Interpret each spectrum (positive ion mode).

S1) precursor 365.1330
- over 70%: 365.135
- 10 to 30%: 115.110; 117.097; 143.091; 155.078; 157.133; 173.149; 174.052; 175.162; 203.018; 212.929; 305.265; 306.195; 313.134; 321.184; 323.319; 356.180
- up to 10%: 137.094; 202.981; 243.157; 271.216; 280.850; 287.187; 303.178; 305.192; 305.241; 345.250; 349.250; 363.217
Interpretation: Ion formula C20H22NaO5+; adduct and structure open. This ion alone may not settle the call. Much of the strong signal is not assigned to this ion. RT 357 s.

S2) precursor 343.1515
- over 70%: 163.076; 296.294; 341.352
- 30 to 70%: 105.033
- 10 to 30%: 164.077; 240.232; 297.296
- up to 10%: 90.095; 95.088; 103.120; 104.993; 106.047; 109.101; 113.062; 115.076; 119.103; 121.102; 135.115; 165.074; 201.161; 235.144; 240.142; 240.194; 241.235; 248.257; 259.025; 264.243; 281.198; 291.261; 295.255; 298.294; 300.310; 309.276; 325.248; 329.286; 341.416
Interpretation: [M+H]+ of C20H22O5; probably Di(propylene glycol) dibenzoate, CC(COCC(C)OC(=O)c1ccccc1)OC(=O)c1ccccc1 or a near isomer. Much of the strong signal is not assigned to this ion. RT 356 s.

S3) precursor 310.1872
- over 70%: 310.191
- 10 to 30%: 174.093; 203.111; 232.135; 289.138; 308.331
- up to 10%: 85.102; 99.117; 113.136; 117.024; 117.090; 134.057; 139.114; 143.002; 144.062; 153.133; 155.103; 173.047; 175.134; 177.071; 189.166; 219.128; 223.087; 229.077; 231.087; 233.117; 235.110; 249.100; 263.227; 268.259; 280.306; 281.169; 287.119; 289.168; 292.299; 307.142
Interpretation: Small ions: 99.117 C7H15+, 85.102 C6H13+. RT 358 s.

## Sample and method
Organism or sample type: Homo sapiens
Acquired on: maXis
Study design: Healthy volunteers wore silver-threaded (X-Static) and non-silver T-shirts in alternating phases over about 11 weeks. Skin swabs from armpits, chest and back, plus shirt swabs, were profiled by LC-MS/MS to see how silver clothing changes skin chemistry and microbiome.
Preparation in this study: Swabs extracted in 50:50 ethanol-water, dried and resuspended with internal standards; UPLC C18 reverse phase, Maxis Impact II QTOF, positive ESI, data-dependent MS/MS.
Material: skin swab, armpit
Time: Week 3
Method: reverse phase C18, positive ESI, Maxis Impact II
Clinical group: healthy
Study: Lululemon clothes study
